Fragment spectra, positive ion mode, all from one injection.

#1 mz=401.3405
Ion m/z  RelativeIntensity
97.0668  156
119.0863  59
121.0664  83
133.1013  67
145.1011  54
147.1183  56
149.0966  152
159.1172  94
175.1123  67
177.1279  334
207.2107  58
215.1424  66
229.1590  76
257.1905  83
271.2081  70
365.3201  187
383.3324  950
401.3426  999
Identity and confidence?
[M+H]+ of C27H44O2; best candidate, uncertain: 7-alpha-hydroxy-4-cholesten-3-one, CC(C)CCCC(C)C1CCC2C3C(O)CC4=CC(=O)CCC4(C)C3CCC12C. Likely class: Steroids and steroid derivatives. It comes off at 558 s.
Candidates for C27H44O2 [M+H]+, with the chance of each: 0.51 7-alpha-hydroxy-4-cholesten-3-one, CC(C)CCCC(C)C1CCC2C3C(O)CC4=CC(=O)CCC4(C)C3CCC12C; 0.07 CC(C)CCCC(C)C1CC(O)C2C3CC=C4CC(=O)CCC4(C)C3CCC12C; 0.05 CC(C)CCCC(C)C1CCC2C3CCC4=CC(=O)CCC4(C)C3C(O)CC12C; 0.05 CC(C)CCCC(C)C1CCC2C3CC(O)C4=CC(=O)CCC4(C)C3CCC12C; 0.04 alfacalcidol, C=C1C(=CC=C2CCCC3(C)C2CCC3C(C)CCCC(C)C)CC(O)CC1O; 0.28 none of these
Assigned peaks: m/z 119.0863 C9H11+; m/z 121.0664 C8H9O+; m/z 133.1013 C10H13+; m/z 145.1011 C11H13+; m/z 147.1183 C11H15+; m/z 149.0966 C10H13O+; m/z 159.1172 C12H15+; m/z 175.1123 C12H15O+; m/z 177.1279 C12H17O+; m/z 207.2107 C15H27+; m/z 215.1424 C15H19O+; m/z 229.1590 C16H21O+; m/z 257.1905 C18H25O+; m/z 271.2081 C19H27O+; m/z 365.3201 C27H41+ (loss of 2 H2O); m/z 383.3324 C27H43O+ (loss of H2O); m/z 401.3426 C27H45O2+ precursor

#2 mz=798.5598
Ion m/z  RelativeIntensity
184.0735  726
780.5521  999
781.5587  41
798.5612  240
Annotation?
Ion C44H81NO9P+, likely [M+H]+ of C44H80NO9P; structure open. Likely class: Glycerophospholipids. It comes off at 565 s.
Assigned peaks: m/z 184.0735 C5H15NO4P+; m/z 780.5521 C44H79NO8P+ (loss of H2O); m/z 798.5612 C44H81NO9P+ precursor

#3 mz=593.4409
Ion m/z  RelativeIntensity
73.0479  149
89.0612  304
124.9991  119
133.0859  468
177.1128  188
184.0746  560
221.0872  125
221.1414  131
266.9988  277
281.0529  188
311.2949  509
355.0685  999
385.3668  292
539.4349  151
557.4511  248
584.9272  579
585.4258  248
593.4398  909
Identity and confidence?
Small ions: 89.0612 C4H9O2+. Formula: undetermined. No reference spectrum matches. It comes off at 565 s.

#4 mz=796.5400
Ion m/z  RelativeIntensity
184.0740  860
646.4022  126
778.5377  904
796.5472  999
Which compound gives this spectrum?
Ion C44H79NO9P+, likely [M+H]+ of C44H78NO9P; structure open. It comes off at 555 s.
Assigned peaks: m/z 184.0740 C5H15NO4P+; m/z 778.5377 C44H77NO8P+ (loss of H2O); m/z 796.5472 C44H79NO9P+ precursor

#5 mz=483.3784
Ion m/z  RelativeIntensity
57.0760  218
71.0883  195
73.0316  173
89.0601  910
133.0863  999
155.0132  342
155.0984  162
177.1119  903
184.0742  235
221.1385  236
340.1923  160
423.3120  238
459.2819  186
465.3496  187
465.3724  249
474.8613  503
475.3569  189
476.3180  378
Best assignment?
Precursor loses H2O to 465.3724. Small ions: 89.0601 C4H9O2+. Formula: undetermined. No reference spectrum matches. It comes off at 571 s.

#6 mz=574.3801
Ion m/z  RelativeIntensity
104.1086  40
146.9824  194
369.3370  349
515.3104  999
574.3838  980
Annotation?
Ion C28H58NNaO7P+, likely [M+Na]+ of C28H58NO7P; structure open. Likely class: Glycerophospholipids. It comes off at 558 s.
Candidates for C28H58NO7P [M+Na]+, with the chance of each: 0.25 CC(C)CCCCCCCCCCCCCC(C)CC(=O)OCC(O)COP(=O)([O-])OCC[N+](C)(C)C; 0.08 CCCCCCCCCCCCCCCCOC(C)(C)C(COP(=O)([O-])OCC[N+](C)(C)C)OC(C)=O; 0.67 none of these
Assigned peaks: m/z 146.9824 C2H5NaO4P+; m/z 369.3370 C23H45O3+; m/z 515.3104 C25H49NaO7P+ (loss of C3H9N); m/z 574.3838 C28H58NNaO7P+ precursor

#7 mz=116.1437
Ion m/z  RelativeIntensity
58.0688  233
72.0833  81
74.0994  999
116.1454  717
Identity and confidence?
Tentative composition C7H18N+. Much of the strong signal is not assigned to this ion. It comes off at 559 s.

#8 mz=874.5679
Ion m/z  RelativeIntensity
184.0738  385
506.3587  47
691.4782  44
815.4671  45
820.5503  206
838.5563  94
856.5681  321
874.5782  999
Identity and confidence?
Tentative composition C46H85NO12P+. It comes off at 555 s.
Candidates for C46H84NO12P [M+H]+, with the chance of each: 0.22 CCC=CCC(O)C=CC1OC(O)CC(O)C1CC=CCCCC(=O)OC(COC(=O)CCCCCCCCCCCCCCCCC)COP(=O)([O-])OCC[N+](C)(C)C; 0.10 CCCCCCCCCCCCCCCCCC(=O)OCC(COP(=O)([O-])OCC[N+](C)(C)C)OC(=O)CCCC=CCC1C2CC(OO2)C1C=CC(CCCCC)OO; 0.07 CCCCCCC=CCCCCCCCCCC(=O)OC(COC(=O)CCCCC(=O)CC1C(O)CC(O)C1C=CC(O)CCCCC)COP(=O)([O-])OCC[N+](C)(C)C; 0.03 CCCCCCC=CCCCCCCCCCC(=O)OC(COC(=O)CCCC=CCC1C(O)CC(O)OC1C=CC(O)CCCCC)COP(=O)([O-])OCC[N+](C)(C)C; 0.58 none of these
Assigned peaks: m/z 184.0738 C5H15NO4P+; m/z 506.3587 C26H53NO6P+; m/z 820.5503 C46H79NO9P+ (loss of 3 H2O); m/z 838.5563 C46H81NO10P+ (loss of 2 H2O); m/z 856.5681 C46H83NO11P+ (loss of H2O); m/z 874.5782 C46H85NO12P+ precursor

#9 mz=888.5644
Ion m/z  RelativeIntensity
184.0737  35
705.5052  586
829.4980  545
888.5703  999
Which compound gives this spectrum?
Tentative composition C48H84NNaO10P+. It comes off at 569 s.
Assigned peaks: m/z 829.4980 C45H75NaO10P+ (loss of C3H9N); m/z 888.5703 C48H84NNaO10P+ precursor

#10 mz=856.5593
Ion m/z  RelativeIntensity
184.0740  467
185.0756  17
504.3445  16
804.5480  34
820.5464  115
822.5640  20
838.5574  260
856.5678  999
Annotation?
Precursor loses H2O to 838.5574, 2 H2O to 820.5464. Formula: undetermined. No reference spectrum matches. It comes off at 555 s.

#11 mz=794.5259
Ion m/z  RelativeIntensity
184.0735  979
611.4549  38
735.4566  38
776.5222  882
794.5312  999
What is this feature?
Likely the lipid PC 36:6;O (C44H76NO9P, [M+H]+). It comes off at 558 s.
Assigned peaks: m/z 184.0735 C5H15NO4P+; m/z 776.5222 C44H75NO8P+ (loss of H2O); m/z 794.5312 C44H77NO9P+ precursor

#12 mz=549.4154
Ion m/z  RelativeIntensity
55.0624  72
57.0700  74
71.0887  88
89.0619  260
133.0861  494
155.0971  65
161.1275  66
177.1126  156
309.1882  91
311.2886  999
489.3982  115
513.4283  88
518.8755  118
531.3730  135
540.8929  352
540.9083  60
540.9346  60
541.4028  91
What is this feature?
Precursor loses C2H4O2 to 489.3982. Small ions: 57.0700 C4H9+. Formula: undetermined. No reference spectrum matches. It comes off at 568 s.

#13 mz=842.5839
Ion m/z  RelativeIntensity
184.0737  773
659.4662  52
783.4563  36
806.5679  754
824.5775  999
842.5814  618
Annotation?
Precursor loses H2O to 824.5775, 2 H2O to 806.5679. Formula: undetermined. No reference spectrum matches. It comes off at 570 s.

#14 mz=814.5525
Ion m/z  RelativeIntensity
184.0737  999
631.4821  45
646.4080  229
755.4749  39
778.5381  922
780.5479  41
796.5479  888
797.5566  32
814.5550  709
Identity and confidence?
Precursor loses H2O to 796.5479, 2 H2O to 778.5381. Formula: undetermined. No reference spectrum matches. It comes off at 558 s.

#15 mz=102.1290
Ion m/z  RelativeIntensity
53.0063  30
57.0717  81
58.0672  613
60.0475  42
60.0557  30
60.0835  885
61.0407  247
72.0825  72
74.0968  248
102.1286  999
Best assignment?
Precursor loses C3H6 to 60.0835. Small ions: 74.0968 C4H12N+, 72.0825 C4H10N+. Formula: undetermined. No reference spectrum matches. It comes off at 572 s.

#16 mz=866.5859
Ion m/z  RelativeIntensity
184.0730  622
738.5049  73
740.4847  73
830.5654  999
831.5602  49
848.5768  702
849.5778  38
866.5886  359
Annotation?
Tentative composition C48H85NO10P+. It comes off at 571 s.
Assigned peaks: m/z 184.0730 C5H15NO4P+; m/z 738.5049 C41H73NO8P+; m/z 740.4847 C40H71NO9P+; m/z 831.5602 C48H80O9P+ (loss of H2O + NH3); m/z 848.5768 C48H83NO9P+ (loss of H2O); m/z 866.5886 C48H85NO10P+ precursor

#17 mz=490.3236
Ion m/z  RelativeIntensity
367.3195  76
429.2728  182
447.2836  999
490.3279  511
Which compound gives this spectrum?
Likely the lipid LPE O-18:0 (C23H50NO6P, [M+Na]+). It comes off at 556 s.
Assigned peaks: m/z 367.3195 C21H44NaO3+; m/z 429.2728 C21H43NaO5P+ (loss of C2H7NO); m/z 447.2836 C21H45NaO6P+ (loss of C2H5N); m/z 490.3279 C23H50NNaO6P+ precursor

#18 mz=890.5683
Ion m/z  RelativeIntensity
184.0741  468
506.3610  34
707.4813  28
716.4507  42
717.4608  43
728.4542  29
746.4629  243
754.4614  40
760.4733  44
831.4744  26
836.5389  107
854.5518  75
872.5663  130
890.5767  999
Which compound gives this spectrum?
Precursor loses H2O to 872.5663, 2 H2O to 854.5518, 3 H2O to 836.5389. Formula: undetermined. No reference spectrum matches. It comes off at 556 s.

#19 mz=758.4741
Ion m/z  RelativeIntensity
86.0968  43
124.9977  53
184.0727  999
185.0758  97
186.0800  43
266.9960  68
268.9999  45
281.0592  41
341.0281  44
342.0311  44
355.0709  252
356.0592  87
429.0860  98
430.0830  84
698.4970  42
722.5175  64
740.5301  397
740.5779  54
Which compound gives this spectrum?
Tentative composition C43H69NO8P+. It comes off at 568 s.
Assigned peaks: m/z 86.0968 C5H12N+; m/z 184.0727 C5H15NO4P+

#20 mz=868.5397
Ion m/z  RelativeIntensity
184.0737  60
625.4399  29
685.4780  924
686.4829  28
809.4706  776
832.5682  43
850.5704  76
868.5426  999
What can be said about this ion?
Likely the lipid PC 40:8;O (C48H80NO9P, [M+Na]+). It comes off at 562 s.
Assigned peaks: m/z 809.4706 C45H71NaO9P+ (loss of C3H9N); m/z 868.5426 C48H80NNaO9P+ precursor

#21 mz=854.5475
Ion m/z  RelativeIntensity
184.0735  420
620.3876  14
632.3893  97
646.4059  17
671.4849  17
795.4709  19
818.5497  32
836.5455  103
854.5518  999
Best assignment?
Tentative composition C46H81NO11P+. It comes off at 569 s.
Assigned peaks: m/z 184.0735 C5H15NO4P+; m/z 836.5455 C46H79NO10P+ (loss of H2O); m/z 854.5518 C46H81NO11P+ precursor

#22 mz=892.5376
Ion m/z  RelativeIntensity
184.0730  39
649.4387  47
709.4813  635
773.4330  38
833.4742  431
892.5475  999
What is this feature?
Tentative composition C50H80NNaO9P+. Another ion of the same compound would help confirm this. It comes off at 563 s.
Assigned peaks: m/z 833.4742 C47H71NaO9P+ (loss of C3H9N); m/z 892.5475 C50H80NNaO9P+ precursor

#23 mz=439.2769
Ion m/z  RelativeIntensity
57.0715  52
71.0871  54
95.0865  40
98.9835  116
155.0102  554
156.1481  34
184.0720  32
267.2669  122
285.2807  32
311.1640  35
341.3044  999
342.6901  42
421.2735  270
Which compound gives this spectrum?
Tentatively the lipid LPA 18:0 (C21H43O7P, [M+H]+). It comes off at 556 s.
Assigned peaks: m/z 57.0715 C4H9+; m/z 71.0871 C5H11+; m/z 98.9835 H4O4P+; m/z 155.0102 C3H8O5P+; m/z 341.3044 C21H41O3+ (loss of H3PO4); m/z 421.2735 C21H42O6P+ (loss of H2O)

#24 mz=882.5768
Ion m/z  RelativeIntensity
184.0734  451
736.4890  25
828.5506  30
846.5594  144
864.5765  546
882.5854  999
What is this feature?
Precursor loses H2O to 864.5765, 2 H2O to 846.5594. Formula: undetermined. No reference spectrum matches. It comes off at 556 s.

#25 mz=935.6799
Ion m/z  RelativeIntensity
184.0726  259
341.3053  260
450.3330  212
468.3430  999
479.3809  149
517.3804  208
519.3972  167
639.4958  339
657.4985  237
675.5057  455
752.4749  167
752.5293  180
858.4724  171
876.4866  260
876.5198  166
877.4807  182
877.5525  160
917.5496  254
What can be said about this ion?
Tentatively the lipid LPE O-18:0 (C23H50NO6P, [2M+H]+). Another ion of the same compound would help confirm this. It comes off at 557 s.
Assigned peaks: m/z 184.0726 C5H15NO4P+; m/z 341.3053 C21H41O3+; m/z 517.3804 C25H59O6P2+; m/z 752.5293 C35H80NO11P2+

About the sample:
Species: Homo sapiens
MS platform: Q-Tof Premier
Study design: Serum metabolomics of human samples analysed by LC-MS on a Q-Tof Premier.
Method: Q-Tof Premier
Material: serum
Study: serum metabolomics
Keywords: serum, metabolomics
Accession: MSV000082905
